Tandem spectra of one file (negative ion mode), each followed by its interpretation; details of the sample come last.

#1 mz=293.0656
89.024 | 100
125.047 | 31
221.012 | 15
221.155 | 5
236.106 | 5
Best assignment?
Best ion formula, uncertain: C9H14ClN4O5-. The call may need more than this one scan. The spectrum may be mixed. Retention time: 772 s.
Assigned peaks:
  m/z 125.047 C4H5N4O-
  m/z 89.024 C3H5O3-
Candidates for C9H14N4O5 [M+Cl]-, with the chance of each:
  Acadesine, NC(=O)c1ncn(C2OC(CO)C(O)C2O)c1N 51%
  not listed 49%

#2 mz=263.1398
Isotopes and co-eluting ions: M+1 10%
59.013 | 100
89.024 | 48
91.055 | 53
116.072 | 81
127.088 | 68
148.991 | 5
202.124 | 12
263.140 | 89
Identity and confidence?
Likely Phenylalanylvaline, CC(C)C(NC(=O)C(N)Cc1ccccc1)C(=O)O or a close isomer (C14H20N2O3, [M-H]-). Retention time: 786 s.
Assigned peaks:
  m/z 263.140 C14H19N2O3- (precursor)
  m/z 202.124 C13H16NO- loss of CH3NO2
  m/z 127.088 C6H11N2O-
  m/z 116.072 C5H10NO2-
  m/z 91.055 C7H7-
  m/z 89.024 C3H5O3-
  m/z 59.013 C2H3O2-
Candidates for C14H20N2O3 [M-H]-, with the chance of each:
  Phenylalanylvaline, CC(C)C(NC(=O)C(N)Cc1ccccc1)C(=O)O 85%
  not listed 15%

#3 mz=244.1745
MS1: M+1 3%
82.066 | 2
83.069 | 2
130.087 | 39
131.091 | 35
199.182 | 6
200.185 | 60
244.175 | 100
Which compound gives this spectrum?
Composition C12H23N2O3-; not identified further. What was isolated is the M+1 isotope of that ion. Retention time: 808 s.

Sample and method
Species: Mus musculus
MS platform: Thermo Exactive Plus Orbitrap
Material: bone marrow-derived macrophages
Genotype: wild type
Treatment: LPS
Method: HILIC, negative mode
Time: 9 h
Sample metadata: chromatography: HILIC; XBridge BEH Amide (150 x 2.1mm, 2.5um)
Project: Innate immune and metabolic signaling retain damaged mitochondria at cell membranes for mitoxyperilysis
